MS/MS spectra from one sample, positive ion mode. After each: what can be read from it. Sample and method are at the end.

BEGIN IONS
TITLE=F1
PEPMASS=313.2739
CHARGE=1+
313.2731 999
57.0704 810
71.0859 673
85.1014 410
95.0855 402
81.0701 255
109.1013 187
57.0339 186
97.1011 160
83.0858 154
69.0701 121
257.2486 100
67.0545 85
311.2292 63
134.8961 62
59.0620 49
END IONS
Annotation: Probably MG 16:0, C19H38O4, as [M+H-H2O]+. Retention 16.2 min.
Peaks: 57.0339 C3H5O+; 57.0704 C4H9+; 67.0545 C5H7+; 69.0701 C5H9+; 71.0859 C5H11+; 81.0701 C6H9+; 83.0858 C6H11+; 85.1014 C6H13+; 95.0855 C7H11+; 97.1011 C7H13+; 109.1013 C8H13+; 313.2731 C19H37O3+ (precursor)

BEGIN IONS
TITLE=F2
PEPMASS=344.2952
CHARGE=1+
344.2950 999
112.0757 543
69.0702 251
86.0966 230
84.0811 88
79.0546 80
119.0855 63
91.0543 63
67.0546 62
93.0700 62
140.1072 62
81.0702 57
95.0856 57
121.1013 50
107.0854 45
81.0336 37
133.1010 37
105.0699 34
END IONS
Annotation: Probably FA 18:4 amide of piperidine, C23H37NO, as [M+H]+. Retention 17.2 min.
Peaks: 67.0546 C5H7+; 69.0702 C5H9+; 79.0546 C6H7+; 81.0336 C5H5O+; 81.0702 C6H9+; 84.0811 C5H10N+; 86.0966 C5H12N+; 91.0543 C7H7+; 93.0700 C7H9+; 95.0856 C7H11+; 105.0699 C8H9+; 107.0854 C8H11+; 112.0757 C6H10NO+; 119.0855 C9H11+; 121.1013 C9H13+; 133.1010 C10H13+; 140.1072 C8H14NO+; 344.2950 C23H38NO+ (precursor)

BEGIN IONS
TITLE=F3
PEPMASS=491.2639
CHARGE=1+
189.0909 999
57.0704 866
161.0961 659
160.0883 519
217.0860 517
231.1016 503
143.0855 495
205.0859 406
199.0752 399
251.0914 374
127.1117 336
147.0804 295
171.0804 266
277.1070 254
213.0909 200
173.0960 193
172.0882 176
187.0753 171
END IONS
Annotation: Best ion formula, uncertain: C27H39O8+. This spectrum alone may not be enough to confirm it. Retention 15.9 min.
Peaks: 57.0704 C4H9+; 127.1117 C8H15O+; 143.0855 C11H11+; 147.0804 C10H11O+; 160.0883 C11H12O+•; 161.0961 C11H13O+; 171.0804 C12H11O+; 172.0882 C12H12O+•; 173.0960 C12H13O+; 187.0753 C12H11O2+; 189.0909 C12H13O2+; 199.0752 C13H11O2+; 205.0859 C12H13O3+; 213.0909 C14H13O2+; 217.0860 C13H13O3+; 231.1016 C14H15O3+; 251.0914 C13H15O5+; 277.1070 C15H17O5+

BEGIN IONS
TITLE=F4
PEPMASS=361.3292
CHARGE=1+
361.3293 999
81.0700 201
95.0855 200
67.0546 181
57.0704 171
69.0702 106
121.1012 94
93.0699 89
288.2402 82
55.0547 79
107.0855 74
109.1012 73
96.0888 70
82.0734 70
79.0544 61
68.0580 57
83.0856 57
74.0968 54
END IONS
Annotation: Low-mass fragments fit 121.1012 C9H13+, 109.1012 C8H13+, 107.0855 C8H11+, 95.0855 C7H11+, 93.0699 C7H9+, 83.0856 C6H11+, 81.0700 C6H9+, 79.0544 C6H7+, 74.0968 C4H12N+, 69.0702 C5H9+, 67.0546 C5H7+, 57.0704 C4H9+. No confident formula. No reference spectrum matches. Retention 15.5 min.

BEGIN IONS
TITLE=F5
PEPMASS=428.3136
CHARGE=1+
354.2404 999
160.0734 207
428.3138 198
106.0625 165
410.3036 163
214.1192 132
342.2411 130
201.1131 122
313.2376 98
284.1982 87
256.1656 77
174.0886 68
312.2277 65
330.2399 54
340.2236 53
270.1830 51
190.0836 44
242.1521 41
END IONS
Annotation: Neutral losses: H2O to 410.3036. Formula candidates: C20H47NO6P+ (score 0.30, explains 74%). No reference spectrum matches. Retention 16.3 min.

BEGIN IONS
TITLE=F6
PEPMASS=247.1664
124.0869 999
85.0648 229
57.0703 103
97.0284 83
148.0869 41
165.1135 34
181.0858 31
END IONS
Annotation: Best ion formula, uncertain: C12H19N6+. This spectrum alone may not be enough to confirm it. Retention 15.5 min.
Peaks: 57.0703 C4H9+; 124.0869 C6H10N3+; 148.0869 C8H10N3+ (C4H9N3 lost)

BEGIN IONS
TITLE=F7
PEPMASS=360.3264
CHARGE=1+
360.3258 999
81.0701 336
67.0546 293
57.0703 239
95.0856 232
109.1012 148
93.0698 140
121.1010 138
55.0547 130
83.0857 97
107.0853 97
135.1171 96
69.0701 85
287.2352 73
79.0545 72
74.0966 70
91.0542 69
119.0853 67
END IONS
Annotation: Likely formula C24H41NO ([M+H]+, ion C24H42NO+). Retention 16.7 min.
Peaks: 55.0547 C4H7+; 57.0703 C4H9+; 67.0546 C5H7+; 69.0701 C5H9+; 74.0966 C4H12N+; 79.0545 C6H7+; 81.0701 C6H9+; 83.0857 C6H11+; 91.0542 C7H7+; 93.0698 C7H9+; 95.0856 C7H11+; 107.0853 C8H11+; 109.1012 C8H13+; 119.0853 C9H11+; 121.1010 C9H13+; 135.1171 C10H15+; 360.3258 C24H42NO+ (precursor)

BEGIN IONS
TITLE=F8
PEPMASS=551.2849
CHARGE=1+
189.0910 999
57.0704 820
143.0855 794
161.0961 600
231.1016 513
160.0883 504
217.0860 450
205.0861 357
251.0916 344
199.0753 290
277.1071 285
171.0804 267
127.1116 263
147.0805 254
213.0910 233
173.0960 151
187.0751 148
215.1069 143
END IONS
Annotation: Likely formula C29H42O10 ([M+H]+, ion C29H43O10+). Retention 15.9 min.
Possible structures for C29H44O11 [M+H-H2O]+ (probability): CCCCCCCC(=O)OC1C(O)C(C)=C2C1C(C)(OC(C)=O)CC(OC(=O)CCC)C1(O)C2OC(=O)C1(C)O 0.11; none of these 0.89
Peaks: 57.0704 C4H9+; 127.1116 C8H15O+; 143.0855 C11H11+; 147.0805 C10H11O+; 160.0883 C11H12O+•; 161.0961 C11H13O+; 171.0804 C12H11O+; 173.0960 C12H13O+; 187.0751 C12H11O2+; 189.0910 C12H13O2+; 199.0753 C13H11O2+; 205.0861 C12H13O3+; 213.0910 C14H13O2+; 215.1069 C14H15O2+; 217.0860 C13H13O3+; 231.1016 C14H15O3+; 251.0916 C13H15O5+; 277.1071 C15H17O5+

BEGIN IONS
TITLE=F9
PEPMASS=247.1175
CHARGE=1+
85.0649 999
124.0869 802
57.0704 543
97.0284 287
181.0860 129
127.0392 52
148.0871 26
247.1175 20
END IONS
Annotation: Neutral losses: C6H10O5 to 85.0649. Low-mass fragments fit 127.0392 C6H7O3+, 124.0869 C6H10N3+, 97.0284 C5H5O2+, 85.0649 C5H9O+, 57.0704 C4H9+. No confident formula. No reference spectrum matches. Retention 15.4 min.

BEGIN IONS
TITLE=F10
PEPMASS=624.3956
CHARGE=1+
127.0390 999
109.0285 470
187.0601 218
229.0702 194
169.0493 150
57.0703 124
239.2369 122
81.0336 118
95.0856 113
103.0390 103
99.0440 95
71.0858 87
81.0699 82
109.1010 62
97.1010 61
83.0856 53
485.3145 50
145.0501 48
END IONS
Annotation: Tentatively CCCCCCCCCCCCCCCC(=O)OC1C(O)C(COC(C)=O)OC(OCC(O)C(O)CO)C1OC(C)=O or a related isomer (C30H54O12, [M+NH4]+). Retention 15.1 min.
Possible structures for C30H54O12 [M+NH4]+ (probability): CCCCCCCCCCCCCCCC(=O)OC1C(O)C(COC(C)=O)OC(OCC(O)C(O)CO)C1OC(C)=O 0.09; CCCCCCCCCCCCCCCC(=O)OC1C(OC(C)=O)C(CO)OC(OCC(O)C(O)CO)C1OC(C)=O (in silico) 0.03; none of these 0.88
Peaks: 57.0703 C4H9+; 71.0858 C5H11+; 81.0336 C5H5O+; 81.0699 C6H9+; 83.0856 C6H11+; 95.0856 C7H11+; 97.1010 C7H13+; 99.0440 C5H7O2+; 103.0390 C4H7O3+; 109.0285 C6H5O2+; 109.1010 C8H13+; 127.0390 C6H7O3+; 145.0501 C6H9O4+; 169.0493 C8H9O4+; 187.0601 C8H11O5+; 229.0702 C10H13O6+; 239.2369 C16H31O+

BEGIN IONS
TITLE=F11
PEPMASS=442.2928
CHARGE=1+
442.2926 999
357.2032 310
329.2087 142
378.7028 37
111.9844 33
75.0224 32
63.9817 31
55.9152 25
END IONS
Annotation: Formula candidates: C20H45NO7P+ (score 0.26, explains 51%). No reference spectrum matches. Retention 15.3 min.

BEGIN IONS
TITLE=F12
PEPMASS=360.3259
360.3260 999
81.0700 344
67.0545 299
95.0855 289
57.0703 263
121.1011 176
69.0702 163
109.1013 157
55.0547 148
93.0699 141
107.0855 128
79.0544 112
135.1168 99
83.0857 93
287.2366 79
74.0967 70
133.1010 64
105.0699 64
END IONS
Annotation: Likely formula C24H41NO ([M+H]+, ion C24H42NO+). Retention 15.4 min.
Peaks: 55.0547 C4H7+; 57.0703 C4H9+; 67.0545 C5H7+; 69.0702 C5H9+; 74.0967 C4H12N+; 79.0544 C6H7+; 81.0700 C6H9+; 83.0857 C6H11+; 93.0699 C7H9+; 95.0855 C7H11+; 105.0699 C8H9+; 107.0855 C8H11+; 109.1013 C8H13+; 121.1011 C9H13+; 133.1010 C10H13+; 135.1168 C10H15+; 287.2366 C20H31O+ (C4H11N lost); 360.3260 C24H42NO+ (precursor)

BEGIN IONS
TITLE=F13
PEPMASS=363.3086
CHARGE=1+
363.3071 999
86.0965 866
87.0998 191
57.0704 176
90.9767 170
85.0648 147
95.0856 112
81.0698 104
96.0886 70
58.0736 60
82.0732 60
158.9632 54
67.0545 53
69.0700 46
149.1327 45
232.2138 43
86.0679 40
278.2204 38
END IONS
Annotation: Low-mass fragments fit 149.1327 C11H17+, 95.0856 C7H11+, 86.0965 C5H12N+, 85.0648 C5H9O+, 81.0698 C6H9+, 69.0700 C5H9+, 67.0545 C5H7+. No confident formula. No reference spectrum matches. Retention 15.5 min.

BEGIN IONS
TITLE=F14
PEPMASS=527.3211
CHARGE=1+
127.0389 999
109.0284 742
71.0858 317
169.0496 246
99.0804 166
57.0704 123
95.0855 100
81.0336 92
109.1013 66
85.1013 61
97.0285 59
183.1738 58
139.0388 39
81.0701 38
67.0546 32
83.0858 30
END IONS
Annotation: Best ion formula, uncertain: C28H47O9+. Retention 15.6 min.
Peaks: 57.0704 C4H9+; 71.0858 C5H11+; 81.0336 C5H5O+; 85.1013 C6H13+; 95.0855 C7H11+; 97.0285 C5H5O2+; 99.0804 C6H11O+; 109.0284 C6H5O2+; 109.1013 C8H13+; 127.0389 C6H7O3+; 169.0496 C8H9O4+; 183.1738 C12H23O+

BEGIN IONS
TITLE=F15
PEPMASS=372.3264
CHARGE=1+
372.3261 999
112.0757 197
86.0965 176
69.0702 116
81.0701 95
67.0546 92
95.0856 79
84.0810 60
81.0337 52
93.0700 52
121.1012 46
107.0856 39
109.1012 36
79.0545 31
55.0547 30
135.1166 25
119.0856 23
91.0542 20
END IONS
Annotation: Tentatively the lipid FA 20:4 amide of piperidine (C25H41NO, [M+H]+). Retention 16.1 min.
Peaks: 55.0547 C4H7+; 67.0546 C5H7+; 69.0702 C5H9+; 79.0545 C6H7+; 81.0337 C5H5O+; 81.0701 C6H9+; 84.0810 C5H10N+; 86.0965 C5H12N+; 91.0542 C7H7+; 93.0700 C7H9+; 95.0856 C7H11+; 107.0856 C8H11+; 109.1012 C8H13+; 112.0757 C6H10NO+; 119.0856 C9H11+; 121.1012 C9H13+; 135.1166 C10H15+; 372.3261 C25H42NO+ (precursor)

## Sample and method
Instrument: Q Exactive
Preparation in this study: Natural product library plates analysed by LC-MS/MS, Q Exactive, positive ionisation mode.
Method: Q Exactive, positive mode
Material: natural product library plate
Title: NIH NPAC ACONN Natural Products - Q-Exactive - Positive
Keywords: Natural Products
Accession: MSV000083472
